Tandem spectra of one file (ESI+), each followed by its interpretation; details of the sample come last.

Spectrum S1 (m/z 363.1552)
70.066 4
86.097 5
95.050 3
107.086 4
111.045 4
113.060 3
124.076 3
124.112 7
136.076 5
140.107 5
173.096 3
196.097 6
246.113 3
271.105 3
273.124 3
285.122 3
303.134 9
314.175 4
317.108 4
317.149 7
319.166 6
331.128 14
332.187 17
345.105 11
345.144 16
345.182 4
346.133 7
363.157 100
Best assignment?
Best ion formula, uncertain: C18H23N2O6+. A better scan would help confirm this. RT 3.7 min.

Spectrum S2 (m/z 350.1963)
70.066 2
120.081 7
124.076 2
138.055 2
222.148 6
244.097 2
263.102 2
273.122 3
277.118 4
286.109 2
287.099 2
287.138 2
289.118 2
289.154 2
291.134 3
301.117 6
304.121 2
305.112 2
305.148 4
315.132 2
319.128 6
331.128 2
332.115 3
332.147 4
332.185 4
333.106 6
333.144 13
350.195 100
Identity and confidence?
Fragments with one fitting formula: 138.055 C7H8NO2+, 124.076 C7H10NO+, 120.081 C8H10N+, 70.066 C4H8N+. RT 3.6 min.

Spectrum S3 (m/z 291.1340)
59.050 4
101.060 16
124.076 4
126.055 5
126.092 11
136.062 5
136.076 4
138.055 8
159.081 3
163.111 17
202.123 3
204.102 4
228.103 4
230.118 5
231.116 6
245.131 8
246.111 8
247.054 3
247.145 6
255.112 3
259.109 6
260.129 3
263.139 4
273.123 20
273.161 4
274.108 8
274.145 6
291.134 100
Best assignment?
Likely formula C15H18N2O4 ([M+H]+, ion C15H19N2O4+). Confidence 0.84. RT 3.6 min.
Peak formulas, by exact mass: m/z 291.134 precursor; m/z 274.108 C15H16NO4+ loss of NH3; m/z 263.139 C14H19N2O3+ loss of CO; m/z 259.109 C14H15N2O3+ loss of CH4O; m/z 247.145 C14H19N2O2+ loss of CO2; m/z 230.118 C14H16NO2+ loss of CH3NO2; m/z 228.103 C14H14NO2+ loss of CH5NO2; m/z 202.123 C13H16NO+ loss of C2H3NO3; m/z 163.111 C11H15O+; m/z 159.081 C11H11O+; m/z 138.055 C7H8NO2+; m/z 136.076 C8H10NO+; m/z 126.092 C7H12NO+; m/z 126.055 C6H8NO2+; m/z 124.076 C7H10NO+; m/z 101.060 C5H9O2+; m/z 59.050 C3H7O+

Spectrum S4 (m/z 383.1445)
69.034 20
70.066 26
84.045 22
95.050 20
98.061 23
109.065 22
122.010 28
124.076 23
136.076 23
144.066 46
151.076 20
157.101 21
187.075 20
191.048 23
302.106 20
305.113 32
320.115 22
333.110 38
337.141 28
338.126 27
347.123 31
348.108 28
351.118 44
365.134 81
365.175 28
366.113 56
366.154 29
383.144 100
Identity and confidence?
Best ion formula, uncertain: C17H23N2O8+. A better scan would help confirm this. Confidence 0.78. RT 3.7 min.
Peak formulas, by exact mass: m/z 383.144 precursor; m/z 348.108 C17H18NO7+ loss of H2O + NH3; m/z 338.126 C16H20NO7+ loss of CH3NO; m/z 337.141 C16H21N2O6+ loss of CH2O2; m/z 333.110 C16H17N2O6+ loss of CH6O2; m/z 305.113 C12H19NO8+•; m/z 187.075 C12H11O2+; m/z 157.101 C12H13+; m/z 151.076 C9H11O2+; m/z 144.066 C6H10NO3+; m/z 136.076 C8H10NO+; m/z 124.076 C7H10NO+; m/z 122.010 C2H4NO5+; m/z 109.065 C7H9O+; m/z 98.061 C5H8NO+; m/z 95.050 C6H7O+; m/z 84.045 C4H6NO+; m/z 70.066 C4H8N+; m/z 69.034 C4H5O+

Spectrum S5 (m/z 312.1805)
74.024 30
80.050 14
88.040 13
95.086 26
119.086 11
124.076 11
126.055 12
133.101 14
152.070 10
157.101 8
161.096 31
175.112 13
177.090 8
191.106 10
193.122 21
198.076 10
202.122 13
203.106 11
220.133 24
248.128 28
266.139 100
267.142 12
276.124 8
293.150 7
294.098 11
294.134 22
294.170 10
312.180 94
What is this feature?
The ion is C16H26NO5+. Confidence 0.99. RT 3.6 min.
Peak formulas, by exact mass: m/z 312.180 precursor; m/z 294.170 C16H24NO4+ loss of H2O; m/z 220.133 C13H18NO2+ loss of C3H8O3; m/z 202.122 C13H16NO+; m/z 198.076 C9H12NO4+; m/z 193.122 C12H17O2+; m/z 191.106 C12H15O2+; m/z 175.112 C12H15O+; m/z 161.096 C11H13O+; m/z 157.101 C12H13+; m/z 152.070 C8H10NO2+; m/z 126.055 C6H8NO2+; m/z 124.076 C7H10NO+; m/z 119.086 C9H11+; m/z 95.086 C7H11+; m/z 88.040 C3H6NO2+; m/z 80.050 C5H6N+; m/z 74.024 C2H4NO2+

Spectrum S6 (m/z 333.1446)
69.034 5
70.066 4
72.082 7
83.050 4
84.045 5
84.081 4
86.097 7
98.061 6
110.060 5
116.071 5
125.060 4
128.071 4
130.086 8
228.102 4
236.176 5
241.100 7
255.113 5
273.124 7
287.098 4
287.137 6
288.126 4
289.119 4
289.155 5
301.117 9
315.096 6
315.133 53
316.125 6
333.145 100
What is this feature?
Likely formula C17H20N2O5 ([M+H]+, ion C17H21N2O5+). RT 3.6 min.

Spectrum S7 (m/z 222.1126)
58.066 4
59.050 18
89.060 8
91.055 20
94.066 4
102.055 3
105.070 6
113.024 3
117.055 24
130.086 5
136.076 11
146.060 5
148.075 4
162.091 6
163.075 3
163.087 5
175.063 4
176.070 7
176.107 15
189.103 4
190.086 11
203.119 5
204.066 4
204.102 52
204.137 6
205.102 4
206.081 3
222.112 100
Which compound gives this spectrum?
Likely formula C12H15NO3 ([M+H]+, ion C12H16NO3+). Confidence 0.90. RT 3.6 min.
Peak formulas, by exact mass: m/z 222.112 precursor; m/z 206.081 C11H12NO3+ loss of CH4; m/z 204.102 C12H14NO2+ loss of H2O; m/z 190.086 C11H12NO2+ loss of CH4O; m/z 176.107 C11H14NO+ loss of CH2O2; m/z 176.070 C10H10NO2+ loss of C2H6O; m/z 163.075 C10H11O2+ loss of C2H5NO; m/z 146.060 C9H8NO+ loss of C3H8O2; m/z 136.076 C8H10NO+ loss of C4H6O2; m/z 130.086 C6H12NO2+ loss of C6H4O; m/z 117.055 C5H9O3+; m/z 113.024 C5H5O3+; m/z 105.070 C8H9+; m/z 102.055 C4H8NO2+; m/z 94.066 C6H8N+; m/z 91.055 C7H7+; m/z 59.050 C3H7O+; m/z 58.066 C3H8N+

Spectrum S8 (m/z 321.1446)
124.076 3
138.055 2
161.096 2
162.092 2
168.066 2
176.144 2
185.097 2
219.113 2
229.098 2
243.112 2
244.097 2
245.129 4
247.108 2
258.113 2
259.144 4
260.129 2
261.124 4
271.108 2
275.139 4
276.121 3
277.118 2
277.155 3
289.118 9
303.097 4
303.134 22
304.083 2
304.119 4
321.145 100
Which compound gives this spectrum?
Likely formula C16H20N2O5 ([M+H]+, ion C16H21N2O5+). RT 3.6 min.

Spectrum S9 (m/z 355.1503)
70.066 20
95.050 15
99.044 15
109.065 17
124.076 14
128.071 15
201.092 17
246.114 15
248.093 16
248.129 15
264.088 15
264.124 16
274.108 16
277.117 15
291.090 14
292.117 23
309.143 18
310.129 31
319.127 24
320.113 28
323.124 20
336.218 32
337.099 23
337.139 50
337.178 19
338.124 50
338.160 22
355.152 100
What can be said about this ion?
Best ion formula, uncertain: C16H23N2O7+. A better scan would help confirm this. Confidence 0.67. RT 3.5 min.
Peak formulas, by exact mass: m/z 355.152 precursor; m/z 338.124 C16H20NO7+ loss of NH3; m/z 323.124 C15H19N2O6+ loss of CH4O; m/z 320.113 C16H18NO6+ loss of H2O + NH3; m/z 310.129 C15H20NO6+ loss of CH3NO; m/z 274.108 C15H16NO4+ loss of CH7NO3; m/z 264.124 C14H18NO4+ loss of C2H5NO3; m/z 264.088 C13H14NO5+ loss of C3H9NO2; m/z 248.129 C14H18NO3+; m/z 248.093 C13H14NO4+; m/z 246.114 C14H16NO3+; m/z 201.092 C13H13O2+; m/z 128.071 C6H10NO2+; m/z 124.076 C7H10NO+; m/z 109.065 C7H9O+; m/z 99.044 C5H7O2+; m/z 95.050 C6H7O+; m/z 70.066 C4H8N+

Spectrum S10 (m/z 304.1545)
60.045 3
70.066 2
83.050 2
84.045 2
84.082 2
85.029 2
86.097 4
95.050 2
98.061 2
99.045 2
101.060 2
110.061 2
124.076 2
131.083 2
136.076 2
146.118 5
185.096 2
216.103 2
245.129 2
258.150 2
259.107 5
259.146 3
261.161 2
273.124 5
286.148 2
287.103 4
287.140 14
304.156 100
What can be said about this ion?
Likely formula C17H21NO4 ([M+H]+, ion C17H22NO4+). RT 3.5 min.

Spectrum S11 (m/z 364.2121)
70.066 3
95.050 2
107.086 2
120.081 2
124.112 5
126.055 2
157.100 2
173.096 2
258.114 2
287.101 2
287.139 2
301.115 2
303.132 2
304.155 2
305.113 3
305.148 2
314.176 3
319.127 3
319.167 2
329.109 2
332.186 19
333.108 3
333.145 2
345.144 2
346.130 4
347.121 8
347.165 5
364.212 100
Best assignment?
Best ion formula, uncertain: C20H30NO5+. A better scan would help confirm this. RT 3.6 min.

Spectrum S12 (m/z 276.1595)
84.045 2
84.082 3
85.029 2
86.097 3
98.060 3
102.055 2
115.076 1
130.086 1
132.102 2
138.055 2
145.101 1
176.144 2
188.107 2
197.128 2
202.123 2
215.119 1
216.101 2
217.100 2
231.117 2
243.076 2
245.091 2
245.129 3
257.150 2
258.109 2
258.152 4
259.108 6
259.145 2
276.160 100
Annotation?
Likely formula C16H21NO3 ([M+H]+, ion C16H22NO3+). A better scan would help confirm this. Confidence 0.74. RT 3.6 min.
Peak formulas, by exact mass: m/z 276.160 precursor; m/z 202.123 C13H16NO+ loss of C3H6O2; m/z 188.107 C12H14NO+ loss of C4H8O2; m/z 176.144 C12H18N+; m/z 145.101 C11H13+; m/z 138.055 C7H8NO2+; m/z 132.102 C6H14NO2+; m/z 130.086 C6H12NO2+; m/z 115.076 C6H11O2+; m/z 102.055 C4H8NO2+; m/z 98.060 C5H8NO+; m/z 86.097 C5H12N+; m/z 85.029 C4H5O2+; m/z 84.082 C5H10N+; m/z 84.045 C4H6NO+

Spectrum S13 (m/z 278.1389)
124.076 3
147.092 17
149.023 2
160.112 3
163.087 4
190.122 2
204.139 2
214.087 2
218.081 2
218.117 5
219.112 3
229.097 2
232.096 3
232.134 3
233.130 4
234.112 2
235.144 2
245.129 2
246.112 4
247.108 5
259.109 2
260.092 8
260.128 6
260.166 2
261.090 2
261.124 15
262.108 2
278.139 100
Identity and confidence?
Best ion formula, uncertain: C15H20NO4+. A better scan would help confirm this. RT 3.6 min.

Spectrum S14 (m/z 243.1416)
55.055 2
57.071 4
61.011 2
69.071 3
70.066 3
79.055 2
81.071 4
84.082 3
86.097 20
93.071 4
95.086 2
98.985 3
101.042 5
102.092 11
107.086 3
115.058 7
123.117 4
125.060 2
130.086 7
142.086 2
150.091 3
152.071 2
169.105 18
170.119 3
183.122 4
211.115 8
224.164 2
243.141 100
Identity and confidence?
Mass differences fit CH4O to 211.115, C2H4O2 to 183.122. Fragments with one fitting formula: 130.086 C6H12NO2+, 125.060 C7H9O2+, 123.117 C9H15+, 107.086 C8H11+, 102.092 C5H12NO+, 95.086 C7H11+, 93.071 C7H9+, 86.097 C5H12N+, 81.071 C6H9+, 79.055 C6H7+, 70.066 C4H8N+, 69.071 C5H9+. RT 3.5 min.

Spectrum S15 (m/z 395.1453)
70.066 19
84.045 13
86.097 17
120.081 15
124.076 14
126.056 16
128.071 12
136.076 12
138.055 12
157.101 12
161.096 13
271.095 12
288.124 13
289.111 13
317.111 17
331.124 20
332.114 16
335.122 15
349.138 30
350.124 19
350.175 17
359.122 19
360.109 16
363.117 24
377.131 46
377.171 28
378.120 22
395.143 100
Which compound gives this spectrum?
Mass differences fit NH3 to 378.120, H2O + NH3 to 360.109, CH3NO to 350.124. Fragments with one fitting formula: 138.055 C7H8NO2+, 128.071 C6H10NO2+, 126.056 C6H8NO2+, 124.076 C7H10NO+, 120.081 C8H10N+, 86.097 C5H12N+, 84.045 C4H6NO+, 70.066 C4H8N+. RT 3.6 min.

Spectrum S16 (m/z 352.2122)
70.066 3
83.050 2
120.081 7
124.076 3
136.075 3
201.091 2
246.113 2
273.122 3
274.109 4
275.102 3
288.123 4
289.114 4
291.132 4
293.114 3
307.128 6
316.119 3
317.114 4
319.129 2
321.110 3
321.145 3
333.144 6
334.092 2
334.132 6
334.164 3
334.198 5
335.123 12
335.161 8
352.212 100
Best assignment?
Best ion formula, uncertain: C19H30NO5+. Another ion of the same compound would help confirm this. RT 3.5 min.

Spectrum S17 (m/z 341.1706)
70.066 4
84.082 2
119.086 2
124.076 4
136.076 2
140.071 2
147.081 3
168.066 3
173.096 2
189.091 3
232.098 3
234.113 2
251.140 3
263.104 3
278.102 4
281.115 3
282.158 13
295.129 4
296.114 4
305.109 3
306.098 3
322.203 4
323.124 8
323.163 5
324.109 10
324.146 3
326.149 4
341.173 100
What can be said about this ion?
Likely formula C16H21NO6 ([M+NH4]+, ion C16H25N2O6+). A better scan would help confirm this. Confidence 0.73. RT 3.6 min.
Peak formulas, by exact mass: m/z 341.173 precursor; m/z 326.149 C15H22N2O6+•; m/z 324.146 C16H22NO6+ loss of NH3; m/z 296.114 C14H18NO6+ loss of C2H7N; m/z 295.129 C14H19N2O5+ loss of C2H6O; m/z 282.158 C14H22N2O4+•; m/z 281.115 C13H17N2O5+ loss of C3H8O; m/z 263.104 C13H15N2O4+ loss of C3H10O2; m/z 251.140 C13H19N2O3+ loss of C3H6O3; m/z 234.113 C13H16NO3+; m/z 232.098 C13H14NO3+; m/z 189.091 C12H13O2+; m/z 173.096 C12H13O+; m/z 168.066 C8H10NO3+; m/z 147.081 C10H11O+; m/z 140.071 C7H10NO2+; m/z 136.076 C8H10NO+; m/z 124.076 C7H10NO+; m/z 119.086 C9H11+; m/z 84.082 C5H10N+; m/z 70.066 C4H8N+

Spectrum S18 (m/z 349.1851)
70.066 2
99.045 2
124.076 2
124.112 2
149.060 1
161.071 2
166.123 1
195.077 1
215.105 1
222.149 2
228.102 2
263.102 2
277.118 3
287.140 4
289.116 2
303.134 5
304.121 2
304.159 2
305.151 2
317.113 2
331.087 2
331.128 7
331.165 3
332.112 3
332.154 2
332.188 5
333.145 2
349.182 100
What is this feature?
Fragments with one fitting formula: 166.123 C10H16NO+, 124.112 C8H14N+, 124.076 C7H10NO+, 99.045 C5H7O2+, 70.066 C4H8N+. RT 3.5 min.

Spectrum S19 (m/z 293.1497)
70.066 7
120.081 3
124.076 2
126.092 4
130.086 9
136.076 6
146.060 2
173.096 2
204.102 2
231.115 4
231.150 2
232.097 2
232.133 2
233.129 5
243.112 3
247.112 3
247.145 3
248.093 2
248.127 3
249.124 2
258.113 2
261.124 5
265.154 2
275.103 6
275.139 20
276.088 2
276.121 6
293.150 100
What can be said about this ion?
Best ion formula, uncertain: C15H21N2O4+. Confidence 0.84. RT 3.6 min.
Peak formulas, by exact mass: m/z 293.150 precursor; m/z 275.139 C15H19N2O3+ loss of H2O; m/z 261.124 C14H17N2O3+ loss of CH4O; m/z 258.113 C15H16NO3+ loss of H2O + NH3; m/z 249.124 C13H17N2O3+ loss of C2H4O; m/z 248.093 C13H14NO4+ loss of C2H7N; m/z 247.145 C14H19N2O2+ loss of CH2O2; m/z 233.129 C13H17N2O2+ loss of C2H4O2; m/z 232.133 C14H18NO2+ loss of CH3NO2; m/z 232.097 C13H14NO3+ loss of C2H7NO; m/z 231.150 C14H19N2O+ loss of CH2O3; m/z 204.102 C12H14NO2+ loss of C3H7NO2; m/z 173.096 C12H13O+; m/z 146.060 C9H8NO+; m/z 136.076 C8H10NO+; m/z 130.086 C6H12NO2+; m/z 126.092 C7H12NO+; m/z 124.076 C7H10NO+; m/z 120.081 C8H10N+; m/z 70.066 C4H8N+

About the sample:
Listed for the study as a whole: Synechococcus, environmental samples
MS platform: Q Exactive
Run details: method: Neg mode, MS1; material: marine DOM
Project: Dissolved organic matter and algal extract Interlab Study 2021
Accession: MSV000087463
